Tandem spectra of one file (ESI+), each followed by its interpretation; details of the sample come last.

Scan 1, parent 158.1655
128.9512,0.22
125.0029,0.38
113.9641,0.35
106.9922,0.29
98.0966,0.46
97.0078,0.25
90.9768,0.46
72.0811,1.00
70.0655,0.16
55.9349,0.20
Likely formula C8H19N3 ([M+H]+, ion C8H20N3+). Much of the strong signal is not assigned to this ion. RT 3.5 min.

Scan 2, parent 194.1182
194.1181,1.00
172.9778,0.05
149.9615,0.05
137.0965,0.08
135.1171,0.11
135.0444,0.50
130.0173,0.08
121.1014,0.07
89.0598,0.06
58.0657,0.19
Best ion formula, uncertain: C11H16NO2+. RT 3.6 min.
Peaks: m/z 58.0657 C3H8N+; m/z 121.1014 C9H13+ (loss of C2H3NO2); m/z 135.0444 C8H7O2+ (loss of C3H9N); m/z 135.1171 C10H15+ (loss of CHNO2); m/z 137.0965 C9H13O+ (loss of C2H3NO); m/z 194.1181 C11H16NO2+ precursor
Candidates, with the chance of each: (3-carboxyphenyl)methyl-trimethylazanium, C[N+](C)(C)Cc1cccc(C(=O)O)c1 as [M]+, p=34%; (4-carboxyphenyl)methyl-trimethylazanium, C[N+](C)(C)Cc1ccc(C(=O)O)cc1 as [M]+, p=12%; 1,3-Benzodioxolylbutanamine, CCC(N)Cc1ccc2c(c1)OCO2 as [M+H]+, p=5%; not listed, p=49%

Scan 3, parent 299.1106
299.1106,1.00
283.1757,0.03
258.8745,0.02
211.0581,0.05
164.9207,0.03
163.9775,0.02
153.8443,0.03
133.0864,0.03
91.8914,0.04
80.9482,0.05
Best ion formula, uncertain: C12H20NaO7+. This scan alone may not settle the call. RT 3.6 min.

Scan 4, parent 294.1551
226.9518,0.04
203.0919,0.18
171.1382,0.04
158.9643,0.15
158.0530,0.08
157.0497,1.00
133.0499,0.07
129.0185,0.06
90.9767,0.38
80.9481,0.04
[M+NH4]+ of C12H20O7, probably Triethyl citrate, CCOC(=O)CC(O)(CC(=O)OCC)C(=O)OCC. RT 3.7 min.
Peaks: m/z 129.0185 C5H5O4+; m/z 133.0499 C5H9O4+; m/z 157.0497 C7H9O4+; m/z 203.0919 C9H15O5+ (loss of C3H9NO2)
Candidates for C12H20O7 [M+NH4]+, with the chance of each: Triethyl citrate, CCOC(=O)CC(O)(CC(=O)OCC)C(=O)OCC, p=89%; not listed, p=11%

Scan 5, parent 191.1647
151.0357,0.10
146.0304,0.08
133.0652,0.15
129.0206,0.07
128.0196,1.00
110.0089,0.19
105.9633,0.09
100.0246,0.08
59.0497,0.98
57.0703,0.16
Likely formula C10H22O3 ([M+H]+, ion C10H23O3+). Much of the strong signal is not assigned to this ion. RT 3.7 min.

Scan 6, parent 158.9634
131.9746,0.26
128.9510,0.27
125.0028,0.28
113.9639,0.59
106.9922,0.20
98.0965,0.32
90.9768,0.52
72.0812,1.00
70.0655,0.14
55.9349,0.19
Not annotated. RT 3.7 min.

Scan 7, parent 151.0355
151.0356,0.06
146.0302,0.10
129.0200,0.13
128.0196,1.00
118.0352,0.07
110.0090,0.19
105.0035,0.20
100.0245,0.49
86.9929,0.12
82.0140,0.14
Likely magnesium adduct ion: MgC5H7N2O2+. RT 3.7 min.

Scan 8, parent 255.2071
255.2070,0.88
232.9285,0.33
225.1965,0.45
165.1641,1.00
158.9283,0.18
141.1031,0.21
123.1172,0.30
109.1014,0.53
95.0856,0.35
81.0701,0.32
Best ion formula, uncertain: C14H27N2O2+. RT 3.7 min.
Peaks: m/z 81.0701 C6H9+; m/z 95.0856 C7H11+; m/z 109.1014 C8H13+; m/z 123.1172 C9H15+; m/z 141.1031 C7H13N2O+; m/z 165.1641 C12H21+ (loss of C2H6N2O2); m/z 225.1965 C13H25N2O+ (loss of CH2O); m/z 255.2070 C14H27N2O2+ precursor

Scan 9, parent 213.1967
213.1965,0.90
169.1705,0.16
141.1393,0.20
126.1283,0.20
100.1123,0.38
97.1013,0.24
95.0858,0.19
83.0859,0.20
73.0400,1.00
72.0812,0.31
Likely formula C12H24N2O ([M+H]+, ion C12H25N2O+). RT 3.7 min.
Peaks: m/z 72.0812 C4H10N+; m/z 73.0400 C2H5N2O+; m/z 83.0859 C6H11+; m/z 95.0858 C7H11+; m/z 97.1013 C7H13+; m/z 100.1123 C6H14N+; m/z 126.1283 C8H16N+ (loss of C4H9NO); m/z 141.1393 C8H17N2+ (loss of C4H8O); m/z 169.1705 C10H21N2+ (loss of C2H4O); m/z 213.1965 C12H25N2O+ precursor

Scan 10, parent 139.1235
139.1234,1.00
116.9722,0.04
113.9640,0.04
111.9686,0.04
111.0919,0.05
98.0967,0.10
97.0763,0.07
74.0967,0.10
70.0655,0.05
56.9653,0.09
Best ion formula, uncertain: C8H15N2+. The call may need more than this one scan. RT 3.7 min.
Peaks: m/z 70.0655 C4H8N+ (loss of C4H7N); m/z 74.0967 C4H12N+ (loss of C4H3N); m/z 97.0763 C5H9N2+ (loss of C3H6); m/z 98.0967 C6H12N+ (loss of C2H3N); m/z 111.0919 C6H11N2+ (loss of C2H4); m/z 139.1234 C8H15N2+ precursor

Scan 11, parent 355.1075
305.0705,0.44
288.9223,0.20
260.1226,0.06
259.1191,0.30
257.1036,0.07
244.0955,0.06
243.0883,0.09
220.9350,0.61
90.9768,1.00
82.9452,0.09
Composition C14H19N4O5S+; not identified further. This scan alone may not settle the call. Much of the strong signal is not assigned to this ion. RT 3.8 min.

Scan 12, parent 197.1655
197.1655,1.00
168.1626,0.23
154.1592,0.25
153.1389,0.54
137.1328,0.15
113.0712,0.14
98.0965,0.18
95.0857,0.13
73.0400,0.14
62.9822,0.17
Best ion formula, uncertain: C11H21N2O+. RT 3.8 min.
Peaks: m/z 73.0400 C2H5N2O+; m/z 95.0857 C7H11+; m/z 98.0965 C6H12N+ (loss of C5H9NO); m/z 113.0712 C5H9N2O+ (loss of C6H12); m/z 137.1328 C10H17+ (loss of CH4N2O); m/z 153.1389 C9H17N2+ (loss of C2H4O); m/z 154.1592 C10H20N+ (loss of HNCO); m/z 197.1655 C11H21N2O+ precursor
Candidates for C11H20N2O [M+H]+, with the chance of each: CC(C)=CCCC(C)=CCNC(N)=O (in silico), p=15%; not listed, p=85%

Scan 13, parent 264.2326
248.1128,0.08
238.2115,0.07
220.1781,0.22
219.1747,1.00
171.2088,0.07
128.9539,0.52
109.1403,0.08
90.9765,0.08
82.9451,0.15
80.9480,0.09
Best ion formula, uncertain: C17H30NO+. RT 3.8 min.
Peaks: m/z 219.1747 C15H23O+ (loss of C2H7N)

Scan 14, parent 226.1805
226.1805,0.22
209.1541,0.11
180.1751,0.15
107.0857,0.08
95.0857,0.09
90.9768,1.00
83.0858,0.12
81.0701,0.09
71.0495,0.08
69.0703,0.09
Best ion formula, uncertain: C13H24NO2+. Much of the strong signal is not assigned to this ion. RT 3.8 min.

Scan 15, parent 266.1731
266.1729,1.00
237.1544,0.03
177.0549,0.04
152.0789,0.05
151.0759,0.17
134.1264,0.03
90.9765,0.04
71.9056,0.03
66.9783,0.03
Composition C13H25NNaO3+; not identified further. This ion alone may not settle the call. RT 3.8 min.

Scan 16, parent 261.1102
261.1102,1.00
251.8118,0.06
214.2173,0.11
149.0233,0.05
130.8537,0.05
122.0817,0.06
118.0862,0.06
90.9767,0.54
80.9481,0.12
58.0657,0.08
Composition C13H18NaO4+; not identified further. This ion alone may not settle the call. RT 3.8 min.

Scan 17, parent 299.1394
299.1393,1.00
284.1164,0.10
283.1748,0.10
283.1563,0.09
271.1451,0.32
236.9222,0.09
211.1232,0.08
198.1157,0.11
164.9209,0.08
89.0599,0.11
Best ion formula, uncertain: C17H19N2O3+. RT 3.9 min.

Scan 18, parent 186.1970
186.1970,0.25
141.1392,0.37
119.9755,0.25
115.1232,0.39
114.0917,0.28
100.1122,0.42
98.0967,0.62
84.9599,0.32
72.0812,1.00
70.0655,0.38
Likely formula C10H23N3 ([M+H]+, ion C10H24N3+). RT 3.9 min.
Peaks: m/z 70.0655 C4H8N+; m/z 72.0812 C4H10N+; m/z 98.0967 C6H12N+ (loss of C4H12N2); m/z 100.1122 C6H14N+ (loss of C4H10N2); m/z 115.1232 C6H15N2+ (loss of C4H9N); m/z 141.1392 C8H17N2+ (loss of C2H7N); m/z 186.1970 C10H24N3+ precursor

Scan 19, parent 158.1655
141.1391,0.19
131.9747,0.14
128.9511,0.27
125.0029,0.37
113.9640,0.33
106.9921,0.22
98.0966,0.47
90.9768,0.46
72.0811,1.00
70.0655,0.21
Likely formula C8H19N3 ([M+H]+, ion C8H20N3+). RT 3.9 min.
Peaks: m/z 70.0655 C4H8N+ (loss of C4H12N2); m/z 72.0811 C4H10N+ (loss of C4H10N2); m/z 98.0966 C6H12N+ (loss of C2H8N2); m/z 141.1391 C8H17N2+ (loss of NH3)
Candidates for C8H19N3 [M+H]+, with the chance of each: 1,4,7-Triazacycloundecane, C1CCNCCNCCNC1, p=17%; 1,4,8-triazacycloundecane, C1CNCCCNCCNC1, p=4%; not listed, p=79%

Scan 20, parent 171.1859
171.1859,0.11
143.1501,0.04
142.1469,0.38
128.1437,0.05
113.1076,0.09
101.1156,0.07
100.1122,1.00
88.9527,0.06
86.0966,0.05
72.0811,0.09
Likely formula C10H22N2 ([M+H]+, ion C10H23N2+). RT 3.9 min.
Peaks: m/z 72.0811 C4H10N+ (loss of C6H13N); m/z 86.0966 C5H12N+ (loss of C5H11N); m/z 100.1122 C6H14N+ (loss of C4H9N); m/z 113.1076 C6H13N2+ (loss of C4H10); m/z 128.1437 C8H18N+ (loss of C2H5N); m/z 171.1859 C10H23N2+ precursor
Candidates for C10H22N2 [M+H]+, with the chance of each: N,N,N',N'-tetraethylethene-1,2-diamine, CCN(C=CN(CC)CC)CC, p=17%; not listed, p=83%

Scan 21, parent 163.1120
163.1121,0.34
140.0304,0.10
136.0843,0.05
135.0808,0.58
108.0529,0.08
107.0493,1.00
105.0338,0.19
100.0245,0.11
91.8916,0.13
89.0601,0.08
Composition C11H15O+; not identified further. This scan alone may not settle the call. RT 3.9 min.
Peaks: m/z 105.0338 C7H5O+ (loss of C4H10); m/z 107.0493 C7H7O+ (loss of C4H8); m/z 135.0808 C9H11O+ (loss of C2H4); m/z 163.1121 C11H15O+ precursor

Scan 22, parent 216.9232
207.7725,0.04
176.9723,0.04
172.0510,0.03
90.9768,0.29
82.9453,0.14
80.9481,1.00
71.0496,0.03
Likely salt cluster ion: C2O2ClF3Na3+. RT 4.0 min.

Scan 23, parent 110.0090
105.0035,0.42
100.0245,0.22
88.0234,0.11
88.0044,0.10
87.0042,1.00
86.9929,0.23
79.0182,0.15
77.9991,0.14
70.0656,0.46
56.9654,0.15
Likely magnesium adduct ion: MgC3H4NO2+. RT 4.0 min.

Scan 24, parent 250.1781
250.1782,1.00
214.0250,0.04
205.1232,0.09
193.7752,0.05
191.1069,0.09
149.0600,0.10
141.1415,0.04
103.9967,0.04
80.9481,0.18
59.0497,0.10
Composition C13H25NNaO2+; not identified further. This ion alone may not settle the call. RT 4.1 min.

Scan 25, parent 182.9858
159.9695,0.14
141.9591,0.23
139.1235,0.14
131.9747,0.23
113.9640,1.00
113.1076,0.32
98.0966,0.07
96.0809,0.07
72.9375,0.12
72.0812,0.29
Reads as inorganic or metal-containing ion. RT 4.1 min.

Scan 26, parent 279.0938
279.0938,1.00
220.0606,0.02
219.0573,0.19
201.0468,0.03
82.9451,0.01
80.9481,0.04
Best ion formula, uncertain: C18H16OP+. RT 4.2 min.

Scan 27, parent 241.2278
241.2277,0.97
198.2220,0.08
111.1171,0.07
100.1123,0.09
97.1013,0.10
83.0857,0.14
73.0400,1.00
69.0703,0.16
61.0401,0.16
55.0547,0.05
Likely formula C14H28N2O ([M+H]+, ion C14H29N2O+). RT 4.2 min.
Peaks: m/z 55.0547 C4H7+; m/z 69.0703 C5H9+; m/z 73.0400 C2H5N2O+; m/z 83.0857 C6H11+; m/z 97.1013 C7H13+; m/z 100.1123 C6H14N+; m/z 111.1171 C8H15+; m/z 198.2220 C13H28N+ (loss of HNCO); m/z 241.2277 C14H29N2O+ precursor
Candidates for C14H28N2O [M+H]+, with the chance of each: 4-undecylimidazolidin-2-one, CCCCCCCCCCCC1CNC(=O)N1, p=8%; 5,5-dipentyl-1,3-diazinan-2-one, CCCCCC1(CCCCC)CNC(=O)NC1, p=7%; 4,5,6-tri(propan-2-yl)-1,3-diazepan-2-one, CC(C)C1CNC(=O)NC(C(C)C)C1C(C)C, p=4%; CCCCCC1(CCCCC)CCNC(=O)N1 (in silico), p=3%; not listed, p=78%

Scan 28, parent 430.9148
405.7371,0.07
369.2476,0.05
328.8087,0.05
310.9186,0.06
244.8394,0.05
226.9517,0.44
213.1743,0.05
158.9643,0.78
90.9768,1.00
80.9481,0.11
Likely salt cluster ion: C6H6O12Na7+. RT 4.2 min.

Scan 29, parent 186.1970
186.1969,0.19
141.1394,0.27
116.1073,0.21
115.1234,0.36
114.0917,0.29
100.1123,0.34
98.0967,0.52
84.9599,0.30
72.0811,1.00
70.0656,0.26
Likely formula C10H23N3 ([M+H]+, ion C10H24N3+). RT 4.2 min.
Peaks: m/z 70.0656 C4H8N+; m/z 72.0811 C4H10N+; m/z 98.0967 C6H12N+ (loss of C4H12N2); m/z 100.1123 C6H14N+ (loss of C4H10N2); m/z 115.1234 C6H15N2+ (loss of C4H9N); m/z 141.1394 C8H17N2+ (loss of C2H7N); m/z 186.1969 C10H24N3+ precursor

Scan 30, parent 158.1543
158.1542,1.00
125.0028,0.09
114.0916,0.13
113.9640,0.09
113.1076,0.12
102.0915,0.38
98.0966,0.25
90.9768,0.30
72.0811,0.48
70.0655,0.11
Likely formula C9H19NO ([M+H]+, ion C9H20NO+). RT 4.2 min.
Peaks: m/z 70.0655 C4H8N+ (loss of C5H12O); m/z 72.0811 C4H10N+ (loss of C5H10O); m/z 98.0966 C6H12N+ (loss of C3H8O); m/z 102.0915 C5H12NO+ (loss of C4H8); m/z 114.0916 C6H12NO+ (loss of C3H8); m/z 158.1542 C9H20NO+ precursor
Candidates for C9H19NO [M+H]+, with the chance of each: N-(2-methylpropyl)pentanamide, CCCCC(=O)NCC(C)C, p=11%; 3-methyl-N-(2-methylpropyl)butanamide, CC(C)CNC(=O)CC(C)C, p=8%; N,N-dibutylformamide, CCCCN(C=O)CCCC, p=4%; not listed, p=77%

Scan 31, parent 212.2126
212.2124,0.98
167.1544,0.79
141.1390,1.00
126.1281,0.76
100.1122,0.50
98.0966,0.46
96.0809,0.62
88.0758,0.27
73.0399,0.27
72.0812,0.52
Likely formula C12H25N3 ([M+H]+, ion C12H26N3+). RT 4.3 min.
Peaks: m/z 72.0812 C4H10N+; m/z 96.0809 C6H10N+; m/z 98.0966 C6H12N+; m/z 100.1122 C6H14N+; m/z 126.1281 C8H16N+ (loss of C4H10N2); m/z 141.1390 C8H17N2+ (loss of C4H9N); m/z 167.1544 C10H19N2+ (loss of C2H7N); m/z 212.2124 C12H26N3+ precursor

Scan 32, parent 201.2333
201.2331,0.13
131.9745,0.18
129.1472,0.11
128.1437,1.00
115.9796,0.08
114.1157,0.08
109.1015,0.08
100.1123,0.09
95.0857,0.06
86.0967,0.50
Best ion formula, uncertain: C12H29N2+. RT 4.3 min.
Peaks: m/z 86.0967 C5H12N+; m/z 95.0857 C7H11+; m/z 100.1123 C6H14N+; m/z 109.1015 C8H13+ (loss of C4H16N2); m/z 128.1437 C8H18N+ (loss of C4H11N); m/z 201.2331 C12H29N2+ precursor
Candidates for C12H28N2 [M+H]+, with the chance of each: N,N,N',N'-tetraethylbutane-1,4-diamine, CCN(CC)CCCCN(CC)CC, p=10%; not listed, p=90%

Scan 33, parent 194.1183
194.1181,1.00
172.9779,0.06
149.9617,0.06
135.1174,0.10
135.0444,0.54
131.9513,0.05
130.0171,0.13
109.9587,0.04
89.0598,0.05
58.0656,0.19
Best ion formula, uncertain: C11H16NO2+. RT 4.3 min.
Peaks: m/z 58.0656 C3H8N+; m/z 135.0444 C8H7O2+ (loss of C3H9N); m/z 135.1174 C10H15+ (loss of CHNO2); m/z 194.1181 C11H16NO2+ precursor
Candidates, with the chance of each: (3-carboxyphenyl)methyl-trimethylazanium, C[N+](C)(C)Cc1cccc(C(=O)O)c1 as [M]+, p=34%; (4-carboxyphenyl)methyl-trimethylazanium, C[N+](C)(C)Cc1ccc(C(=O)O)cc1 as [M]+, p=12%; 1,3-Benzodioxolylbutanamine, CCC(N)Cc1ccc2c(c1)OCO2 as [M+H]+, p=5%; not listed, p=49%

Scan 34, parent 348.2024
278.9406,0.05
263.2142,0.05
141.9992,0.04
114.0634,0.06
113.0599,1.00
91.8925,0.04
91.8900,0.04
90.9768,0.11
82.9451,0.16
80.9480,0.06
Tentatively Tetraethylene glycol dimethacrylate, C=C(C)C(=O)OCCOCCOCCOCCOC(=O)C(=C)C (C16H26O7, [M+NH4]+). RT 4.3 min.
Peaks: m/z 113.0599 C6H9O2+
Candidates for C16H26O7 [M+NH4]+, with the chance of each: Tetraethylene glycol dimethacrylate, C=C(C)C(=O)OCCOCCOCCOCCOC(=O)C(=C)C, p=65%; not listed, p=35%

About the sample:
Species: Homo sapiens
Instrument: Q Exactive
Study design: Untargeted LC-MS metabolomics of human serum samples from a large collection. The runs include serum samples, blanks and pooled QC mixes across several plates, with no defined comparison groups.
Material: serum
Dataset: U19 T1000 Serum Untargeted Metabolomics
